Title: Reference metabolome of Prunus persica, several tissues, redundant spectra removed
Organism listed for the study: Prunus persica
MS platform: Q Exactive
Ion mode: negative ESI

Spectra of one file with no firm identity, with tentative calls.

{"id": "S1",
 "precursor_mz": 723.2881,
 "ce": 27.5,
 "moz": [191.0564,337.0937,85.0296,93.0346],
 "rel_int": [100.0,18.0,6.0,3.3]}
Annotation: Tentative formulas, best first: C35H47O16- (100% of fragment height). Top candidate: [M-H]- of C35H48O16. Under C35H47O16-: assigned ions: 337.0937 C16H17O8-, 191.0564 C7H11O6-, 85.0296 C4H5O2-. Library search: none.

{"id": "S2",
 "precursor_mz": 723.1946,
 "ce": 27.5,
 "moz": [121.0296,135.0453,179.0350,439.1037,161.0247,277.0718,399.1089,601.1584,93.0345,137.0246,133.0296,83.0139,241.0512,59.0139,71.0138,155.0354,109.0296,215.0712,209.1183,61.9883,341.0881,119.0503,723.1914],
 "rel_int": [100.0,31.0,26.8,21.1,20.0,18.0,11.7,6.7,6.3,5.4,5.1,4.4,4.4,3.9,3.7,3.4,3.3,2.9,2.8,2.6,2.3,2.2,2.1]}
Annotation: Low-mass fragments fit 93.0345 C6H5O-. Tentative formulas, best first: C36H35O16- (97% of fragment height). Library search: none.

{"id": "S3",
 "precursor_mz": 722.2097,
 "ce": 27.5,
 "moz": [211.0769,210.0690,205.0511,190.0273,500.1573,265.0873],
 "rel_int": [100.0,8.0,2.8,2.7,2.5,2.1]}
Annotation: No formula scored well. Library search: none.

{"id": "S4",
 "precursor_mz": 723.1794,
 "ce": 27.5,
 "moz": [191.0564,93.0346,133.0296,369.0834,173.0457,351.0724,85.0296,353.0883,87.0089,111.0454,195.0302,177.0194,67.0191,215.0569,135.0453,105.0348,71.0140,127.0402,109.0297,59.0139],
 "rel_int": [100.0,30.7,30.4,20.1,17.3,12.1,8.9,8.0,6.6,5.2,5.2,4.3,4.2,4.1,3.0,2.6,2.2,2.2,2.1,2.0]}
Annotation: [M-H]- of C32H36O19; a weak lead is O=C(C=Cc1ccc(OC(C(=O)OC2CC(O)(C(=O)O)CC(O)C2O)C(O)c2ccc(O)c(O)c2)c(O)c1)OC1CC(O)(C(=O)O)CC(O)C1O or something close to it. Class: Organooxygen compounds.
Peaks:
369.0834 C16H17O10-
353.0883 C16H17O9-
351.0724 C16H15O9-
215.0569 C9H11O6-
195.0302 C9H7O5-
191.0564 C7H11O6-
177.0194 C9H5O4-
173.0457 C7H9O5-
133.0296 C8H5O2-
111.0454 C6H7O2-
93.0346 C6H5O-
87.0089 C3H3O3-
85.0296 C4H5O2-
67.0191 C4H3O-
Chance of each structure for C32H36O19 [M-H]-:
24% O=C(C=Cc1ccc(OC(C(=O)OC2CC(O)(C(=O)O)CC(O)C2O)C(O)c2ccc(O)c(O)c2)c(O)c1)OC1CC(O)(C(=O)O)CC(O)C1O
76% other

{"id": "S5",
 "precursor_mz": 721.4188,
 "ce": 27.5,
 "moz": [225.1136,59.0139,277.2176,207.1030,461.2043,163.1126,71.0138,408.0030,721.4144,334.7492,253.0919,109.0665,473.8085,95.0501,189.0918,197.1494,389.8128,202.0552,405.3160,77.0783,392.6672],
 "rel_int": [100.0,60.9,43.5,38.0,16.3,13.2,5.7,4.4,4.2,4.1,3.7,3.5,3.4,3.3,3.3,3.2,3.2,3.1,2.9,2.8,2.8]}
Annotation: Ion formula probably C39H61O12-.
Peaks:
721.4144 C39H61O12- (precursor)
461.2043 C21H33O11-
277.2176 C18H29O2-
225.1136 C12H17O4-
207.1030 C12H15O3-
163.1126 C11H15O-
71.0138 C3H3O2-
59.0139 C2H3O2-

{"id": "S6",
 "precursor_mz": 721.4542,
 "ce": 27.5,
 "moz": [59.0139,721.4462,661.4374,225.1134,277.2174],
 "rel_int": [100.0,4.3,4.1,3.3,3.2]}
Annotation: Ion formula probably C40H65O11-.
Peaks:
721.4462 C40H65O11- (precursor)
59.0139 C2H3O2-

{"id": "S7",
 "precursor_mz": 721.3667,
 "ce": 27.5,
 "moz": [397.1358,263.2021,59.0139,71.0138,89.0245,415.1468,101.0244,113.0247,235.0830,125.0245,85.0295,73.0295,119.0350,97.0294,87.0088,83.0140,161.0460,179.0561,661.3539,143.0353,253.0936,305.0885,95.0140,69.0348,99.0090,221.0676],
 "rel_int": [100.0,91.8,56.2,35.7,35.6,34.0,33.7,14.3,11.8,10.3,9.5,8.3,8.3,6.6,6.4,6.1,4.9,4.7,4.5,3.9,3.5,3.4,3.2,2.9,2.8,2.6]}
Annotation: Ion formula probably C34H57O16-.
Peaks:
415.1468 C15H27O13-
397.1358 C15H25O12-
263.2021 C17H27O2-
235.0830 C9H15O7-
179.0561 C6H11O6-
161.0460 C6H9O5-
125.0245 C6H5O3-
119.0350 C4H7O4-
113.0247 C5H5O3-
101.0244 C4H5O3-
97.0294 C5H5O2-
89.0245 C3H5O3-
87.0088 C3H3O3-
85.0295 C4H5O2-
83.0140 C4H3O2-
73.0295 C3H5O2-
71.0138 C3H3O2-
59.0139 C2H3O2-

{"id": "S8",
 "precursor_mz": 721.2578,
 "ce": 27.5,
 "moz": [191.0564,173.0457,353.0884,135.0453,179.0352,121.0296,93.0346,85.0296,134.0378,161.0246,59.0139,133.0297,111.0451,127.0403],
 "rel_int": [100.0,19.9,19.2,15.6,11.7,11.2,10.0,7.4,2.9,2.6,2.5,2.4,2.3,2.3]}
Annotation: Low-mass fragments fit 93.0346 C6H5O-, 85.0296 C4H5O2-. Tentative formulas, best first: C31H45O19- (95% of fragment height). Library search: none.

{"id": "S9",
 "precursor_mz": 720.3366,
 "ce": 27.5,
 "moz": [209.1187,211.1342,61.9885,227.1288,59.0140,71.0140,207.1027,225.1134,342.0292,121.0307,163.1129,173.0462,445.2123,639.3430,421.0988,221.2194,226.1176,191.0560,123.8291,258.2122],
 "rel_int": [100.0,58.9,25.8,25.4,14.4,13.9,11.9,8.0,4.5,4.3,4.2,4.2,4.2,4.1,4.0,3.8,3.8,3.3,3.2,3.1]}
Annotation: Low-mass fragments fit 71.0140 C3H3O2-, 59.0140 C2H3O2-. No formula scored well. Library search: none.

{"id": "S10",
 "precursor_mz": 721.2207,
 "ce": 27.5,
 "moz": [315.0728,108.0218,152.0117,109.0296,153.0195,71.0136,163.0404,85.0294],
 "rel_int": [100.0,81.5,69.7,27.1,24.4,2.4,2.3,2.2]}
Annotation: Tentative formulas, best first: C30H41O20- (97% of fragment height). Top candidate: [M-H]- of C30H42O20. Under C30H41O20-: peaks explained: 315.0728 C13H15O9-, 153.0195 C7H5O4-, 109.0296 C6H5O2-. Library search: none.

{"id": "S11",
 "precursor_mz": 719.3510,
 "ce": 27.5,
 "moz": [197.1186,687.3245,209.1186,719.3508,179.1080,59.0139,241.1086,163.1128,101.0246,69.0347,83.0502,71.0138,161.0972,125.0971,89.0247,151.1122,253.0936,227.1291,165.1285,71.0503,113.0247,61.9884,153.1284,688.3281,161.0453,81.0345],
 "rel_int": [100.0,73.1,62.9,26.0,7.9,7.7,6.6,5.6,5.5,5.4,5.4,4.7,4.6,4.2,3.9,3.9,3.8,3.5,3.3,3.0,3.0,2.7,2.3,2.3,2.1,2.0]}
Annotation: Ion formula probably C34H55O16-.
Peaks:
719.3508 C34H55O16- (precursor)
687.3245 C33H51O15-
241.1086 C12H17O5-
209.1186 C12H17O3-
197.1186 C11H17O3-
179.1080 C11H15O2-
163.1128 C11H15O-
161.0972 C11H13O-
125.0971 C8H13O-
101.0246 C4H5O3-
83.0502 C5H7O-
71.0138 C3H3O2-
69.0347 C4H5O-
59.0139 C2H3O2-

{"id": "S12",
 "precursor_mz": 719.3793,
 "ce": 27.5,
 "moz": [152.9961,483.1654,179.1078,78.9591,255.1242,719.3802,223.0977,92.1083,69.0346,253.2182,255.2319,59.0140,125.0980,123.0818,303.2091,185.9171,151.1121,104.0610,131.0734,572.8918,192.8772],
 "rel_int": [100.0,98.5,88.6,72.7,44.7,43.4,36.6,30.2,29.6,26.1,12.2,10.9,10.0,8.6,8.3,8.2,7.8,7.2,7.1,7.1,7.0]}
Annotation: Low-mass fragments fit 125.0980 C8H13O-, 123.0818 C8H11O-, 69.0346 C4H5O-, 59.0140 C2H3O2-. No formula scored well. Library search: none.

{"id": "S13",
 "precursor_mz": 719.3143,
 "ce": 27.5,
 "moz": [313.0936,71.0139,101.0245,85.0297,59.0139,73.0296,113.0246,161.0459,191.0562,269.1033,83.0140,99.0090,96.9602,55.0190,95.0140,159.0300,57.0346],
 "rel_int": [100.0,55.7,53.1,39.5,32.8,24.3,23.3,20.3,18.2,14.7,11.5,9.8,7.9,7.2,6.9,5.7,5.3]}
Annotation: Tentative formulas, best first: C33H51O17- (95% of fragment height). Under C33H51O17-: peaks explained: 313.0936 C14H17O8-, 269.1033 C13H17O6-, 191.0562 C7H11O6-, 161.0459 C6H9O5-, 159.0300 C6H7O5-, 113.0246 C5H5O3-, 101.0245 C4H5O3-, 99.0090 C4H3O3-, 95.0140 C5H3O2-, 85.0297 C4H5O2-, 83.0140 C4H3O2-, 73.0296 C3H5O2-, 71.0139 C3H3O2-, 59.0139 C2H3O2-, 57.0346 C3H5O-, 55.0190 C3H3O-. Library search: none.

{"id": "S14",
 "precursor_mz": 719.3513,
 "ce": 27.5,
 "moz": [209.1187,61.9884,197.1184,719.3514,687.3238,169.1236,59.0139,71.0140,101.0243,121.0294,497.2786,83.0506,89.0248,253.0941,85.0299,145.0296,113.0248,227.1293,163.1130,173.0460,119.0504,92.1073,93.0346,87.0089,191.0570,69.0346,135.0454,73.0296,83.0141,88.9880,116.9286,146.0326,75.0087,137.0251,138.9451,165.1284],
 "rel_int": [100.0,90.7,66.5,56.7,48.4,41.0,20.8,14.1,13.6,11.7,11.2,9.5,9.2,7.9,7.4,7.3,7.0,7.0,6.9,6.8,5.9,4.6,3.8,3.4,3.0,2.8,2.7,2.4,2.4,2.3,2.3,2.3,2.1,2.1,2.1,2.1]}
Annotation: Ion formula probably C34H55O16-.
Peaks:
719.3514 C34H55O16- (precursor)
687.3238 C33H51O15-
253.0941 C9H17O8-
227.1293 C12H19O4-
209.1187 C12H17O3-
197.1184 C11H17O3-
173.0460 C7H9O5-
169.1236 C10H17O2-
163.1130 C11H15O-
145.0296 C9H5O2-
121.0294 C7H5O2-
119.0504 C8H7O-
113.0248 C5H5O3-
101.0243 C4H5O3-
89.0248 C3H5O3-
85.0299 C4H5O2-
83.0506 C5H7O-
71.0140 C3H3O2-
59.0139 C2H3O2-

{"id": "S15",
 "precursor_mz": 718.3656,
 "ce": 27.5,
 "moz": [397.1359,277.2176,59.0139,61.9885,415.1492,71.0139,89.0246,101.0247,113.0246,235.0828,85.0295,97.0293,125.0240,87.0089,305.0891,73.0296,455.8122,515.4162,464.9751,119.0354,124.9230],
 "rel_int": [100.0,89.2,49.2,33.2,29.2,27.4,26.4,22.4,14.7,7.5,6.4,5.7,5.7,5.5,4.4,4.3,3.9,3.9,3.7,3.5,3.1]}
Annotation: Tentative formulas, best first: C34H56NO15- (93% of fragment height). Under C34H56NO15-: peaks explained: 397.1359 C15H25O12-, 305.0891 C12H17O9-, 277.2176 C18H29O2-, 235.0828 C9H15O7-, 125.0240 C6H5O3-, 113.0246 C5H5O3-, 101.0247 C4H5O3-, 97.0293 C5H5O2-, 89.0246 C3H5O3-, 87.0089 C3H3O3-, 85.0295 C4H5O2-, 73.0296 C3H5O2-, 71.0139 C3H3O2-, 59.0139 C2H3O2-. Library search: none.

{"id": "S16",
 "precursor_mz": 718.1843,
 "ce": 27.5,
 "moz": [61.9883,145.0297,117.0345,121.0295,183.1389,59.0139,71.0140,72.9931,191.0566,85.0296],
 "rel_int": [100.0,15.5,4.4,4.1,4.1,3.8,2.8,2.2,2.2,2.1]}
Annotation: Tentative formulas, best first: C29H36NO20- (94% of fragment height). Under C29H36NO20-: main product ions: 183.1389 C11H19O2-, 145.0297 C9H5O2-, 121.0295 C7H5O2-, 117.0345 C8H5O-. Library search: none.
